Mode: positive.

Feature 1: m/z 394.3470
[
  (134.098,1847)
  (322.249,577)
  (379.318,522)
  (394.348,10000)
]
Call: The ion is C28H44N+. A better scan would help confirm this. Retention time: 10.1 min.

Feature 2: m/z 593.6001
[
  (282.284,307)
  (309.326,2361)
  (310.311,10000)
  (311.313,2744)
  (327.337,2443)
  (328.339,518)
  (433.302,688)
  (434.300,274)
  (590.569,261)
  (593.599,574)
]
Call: Likely CCCCCCCCCCCCCCCCCC(=O)NCCNC(=O)CCCCCCCCCCCCCCCCC or a close isomer (C38H76N2O2, [M+H]+). Likely class: Fatty Acyls. Retention time: 10.4 min.
Assigned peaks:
- 593.599: precursor
- 327.337: C20H43N2O+
- 310.311: C20H40NO+
- 309.326: C20H41N2+
Possible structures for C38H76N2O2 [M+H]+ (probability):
- CCCCCCCCCCCCCCCCCC(=O)NCCNC(=O)CCCCCCCCCCCCCCCCC (0.75)
- none of these (0.25)

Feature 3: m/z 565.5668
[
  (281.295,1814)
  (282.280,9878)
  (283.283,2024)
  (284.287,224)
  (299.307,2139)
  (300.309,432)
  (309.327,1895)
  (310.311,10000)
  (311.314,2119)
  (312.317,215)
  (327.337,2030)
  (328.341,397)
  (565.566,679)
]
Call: Likely N-[2-(hexadecanoylamino)ethyl]octadecanamide, CCCCCCCCCCCCCCCCCC(=O)NCCNC(=O)CCCCCCCCCCCCCCC or a close isomer (C36H72N2O2, [M+H]+). Likely class: Fatty Acyls. Retention time: 10.5 min.
Assigned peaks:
- 565.566: precursor
- 327.337: C20H43N2O+
- 310.311: C20H40NO+
- 309.327: C20H41N2+
- 299.307: C18H39N2O+
- 282.280: C18H36NO+
- 281.295: C18H37N2+
Possible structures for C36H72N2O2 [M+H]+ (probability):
- N-[2-(hexadecanoylamino)ethyl]octadecanamide, CCCCCCCCCCCCCCCCCC(=O)NCCNC(=O)CCCCCCCCCCCCCCC (0.73)
- none of these (0.27)

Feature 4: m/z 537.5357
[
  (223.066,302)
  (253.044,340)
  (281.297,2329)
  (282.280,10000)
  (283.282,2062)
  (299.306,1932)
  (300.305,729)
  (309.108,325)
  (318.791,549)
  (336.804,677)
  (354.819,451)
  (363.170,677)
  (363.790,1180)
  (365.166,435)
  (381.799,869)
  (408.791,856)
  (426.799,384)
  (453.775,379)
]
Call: [M+H]+ of C34H68N2O2; a weak lead is N-[2-(hexadecanoylamino)ethyl]hexadecanamide, CCCCCCCCCCCCCCCC(=O)NCCNC(=O)CCCCCCCCCCCCCCC or something close to it. Likely class: Fatty Acyls. Retention time: 10.7 min.
Assigned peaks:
- 299.306: C18H39N2O+
- 282.280: C18H36NO+
Possible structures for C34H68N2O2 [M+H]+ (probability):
- N-[2-(hexadecanoylamino)ethyl]hexadecanamide, CCCCCCCCCCCCCCCC(=O)NCCNC(=O)CCCCCCCCCCCCCCC (0.65)
- none of these (0.35)

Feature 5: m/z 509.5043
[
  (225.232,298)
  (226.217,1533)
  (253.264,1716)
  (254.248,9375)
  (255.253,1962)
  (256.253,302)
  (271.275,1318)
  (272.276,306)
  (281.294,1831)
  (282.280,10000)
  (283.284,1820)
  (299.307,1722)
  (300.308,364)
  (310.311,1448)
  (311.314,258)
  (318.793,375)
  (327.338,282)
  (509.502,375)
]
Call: [M+H]+ of C32H64N2O2; a weak lead is N-[2-(tetradecanoylamino)ethyl]hexadecanamide, CCCCCCCCCCCCCCCC(=O)NCCNC(=O)CCCCCCCCCCCCC or something close to it. Likely class: Fatty Acyls. Retention time: 10.9 min.
Assigned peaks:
- 509.502: precursor
- 310.311: C20H40NO+
- 299.307: C18H39N2O+
- 282.280: C18H36NO+
- 271.275: C16H35N2O+
- 254.248: C16H32NO+
- 253.264: C16H33N2+
- 226.217: C14H28NO+
Possible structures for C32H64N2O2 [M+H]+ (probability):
- N-[2-(tetradecanoylamino)ethyl]hexadecanamide, CCCCCCCCCCCCCCCC(=O)NCCNC(=O)CCCCCCCCCCCCC (0.50)
- none of these (0.50)

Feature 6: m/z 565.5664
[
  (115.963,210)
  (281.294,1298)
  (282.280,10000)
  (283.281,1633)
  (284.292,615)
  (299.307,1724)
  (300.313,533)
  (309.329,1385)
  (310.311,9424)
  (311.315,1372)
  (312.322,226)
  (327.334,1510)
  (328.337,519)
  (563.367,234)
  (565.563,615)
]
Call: Likely N-[2-(hexadecanoylamino)ethyl]octadecanamide, CCCCCCCCCCCCCCCCCC(=O)NCCNC(=O)CCCCCCCCCCCCCCC or a close isomer (C36H72N2O2, [M+H]+). Likely class: Fatty Acyls. Retention time: 11.0 min.
Assigned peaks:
- 565.563: precursor
- 310.311: C20H40NO+
- 299.307: C18H39N2O+
- 282.280: C18H36NO+
- 281.294: C18H37N2+
Possible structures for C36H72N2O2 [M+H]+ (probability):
- N-[2-(hexadecanoylamino)ethyl]octadecanamide, CCCCCCCCCCCCCCCCCC(=O)NCCNC(=O)CCCCCCCCCCCCCCC (0.73)
- none of these (0.27)

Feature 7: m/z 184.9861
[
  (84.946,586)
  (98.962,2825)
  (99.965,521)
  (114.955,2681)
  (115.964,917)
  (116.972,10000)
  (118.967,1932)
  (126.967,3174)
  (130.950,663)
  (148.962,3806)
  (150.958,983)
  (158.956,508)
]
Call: Likely inorganic or metal-containing ion. Retention time: 11.1 min.

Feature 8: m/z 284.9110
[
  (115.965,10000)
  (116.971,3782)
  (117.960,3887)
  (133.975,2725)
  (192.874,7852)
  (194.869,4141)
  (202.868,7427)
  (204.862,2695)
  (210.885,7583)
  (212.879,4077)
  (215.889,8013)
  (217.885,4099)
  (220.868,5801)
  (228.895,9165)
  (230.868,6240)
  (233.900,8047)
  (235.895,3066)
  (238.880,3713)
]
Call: Likely inorganic or metal-containing ion. Retention time: 11.2 min.

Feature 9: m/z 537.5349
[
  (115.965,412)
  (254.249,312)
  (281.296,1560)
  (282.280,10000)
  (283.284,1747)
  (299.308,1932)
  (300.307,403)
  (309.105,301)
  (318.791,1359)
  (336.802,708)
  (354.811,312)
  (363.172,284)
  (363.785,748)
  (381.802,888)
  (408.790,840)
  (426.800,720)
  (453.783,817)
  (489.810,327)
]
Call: [M+H]+ of C34H68N2O2; a weak lead is N-[2-(hexadecanoylamino)ethyl]hexadecanamide, CCCCCCCCCCCCCCCC(=O)NCCNC(=O)CCCCCCCCCCCCCCC or something close to it. Likely class: Fatty Acyls. Retention time: 11.2 min.
Assigned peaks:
- 282.280: C18H36NO+
- 281.296: C18H37N2+
Possible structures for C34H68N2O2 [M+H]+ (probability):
- N-[2-(hexadecanoylamino)ethyl]hexadecanamide, CCCCCCCCCCCCCCCC(=O)NCCNC(=O)CCCCCCCCCCCCCCC (0.66)
- none of these (0.34)

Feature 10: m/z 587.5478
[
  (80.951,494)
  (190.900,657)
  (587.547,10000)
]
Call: The ion is C36H72N2NaO2+. Another ion of the same compound would help confirm this. Retention time: 11.6 min.

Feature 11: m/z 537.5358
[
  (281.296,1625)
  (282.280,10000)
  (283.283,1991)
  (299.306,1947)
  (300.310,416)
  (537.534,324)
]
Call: [M+H]+ of C34H68N2O2; a weak lead is N-[2-(hexadecanoylamino)ethyl]hexadecanamide, CCCCCCCCCCCCCCCC(=O)NCCNC(=O)CCCCCCCCCCCCCCC or something close to it. Likely class: Fatty Acyls. Retention time: 11.8 min.
Assigned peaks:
- 537.534: precursor
- 299.306: C18H39N2O+
- 282.280: C18H36NO+
- 281.296: C18H37N2+
Possible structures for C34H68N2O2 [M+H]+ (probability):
- N-[2-(hexadecanoylamino)ethyl]hexadecanamide, CCCCCCCCCCCCCCCC(=O)NCCNC(=O)CCCCCCCCCCCCCCC (0.68)
- none of these (0.32)

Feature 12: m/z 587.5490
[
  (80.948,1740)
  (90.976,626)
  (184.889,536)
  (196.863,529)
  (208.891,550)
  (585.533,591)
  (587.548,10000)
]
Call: Likely inorganic or metal-containing ion. Retention time: 12.1 min.

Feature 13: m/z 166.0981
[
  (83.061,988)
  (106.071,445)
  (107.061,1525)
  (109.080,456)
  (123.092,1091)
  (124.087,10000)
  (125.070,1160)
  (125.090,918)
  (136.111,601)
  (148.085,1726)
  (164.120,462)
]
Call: C8H12N3O+; most likely C8H11N3O as [M+H]+. No structure assigned. A better scan would help confirm this. Retention time: 12.2 min.
Assigned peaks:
- 124.087: C6H10N3+
- 123.092: C7H11N2+
- 107.061: C6H7N2+
- 83.061: C4H7N2+

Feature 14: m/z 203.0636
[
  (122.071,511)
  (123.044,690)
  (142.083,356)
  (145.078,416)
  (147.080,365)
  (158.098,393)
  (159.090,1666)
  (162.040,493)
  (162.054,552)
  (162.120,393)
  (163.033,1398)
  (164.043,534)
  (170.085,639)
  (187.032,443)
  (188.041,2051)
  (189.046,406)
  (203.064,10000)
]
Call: The ion is C11H11N2S+. A better scan would help confirm this. Retention time: 12.2 min.

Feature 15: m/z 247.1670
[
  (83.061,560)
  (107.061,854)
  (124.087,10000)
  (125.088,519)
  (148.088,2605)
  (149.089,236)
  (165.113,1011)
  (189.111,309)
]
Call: Best ion formula, uncertain: C12H19N6+. Retention time: 12.2 min.
Assigned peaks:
- 165.113: C8H13N4+
- 148.088: C8H10N3+
- 124.087: C6H10N3+
- 107.061: C6H7N2+
- 83.061: C4H7N2+

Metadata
Acquired on: maXis
Sample: method: C18 positive ESI maXis; run type: blank
Data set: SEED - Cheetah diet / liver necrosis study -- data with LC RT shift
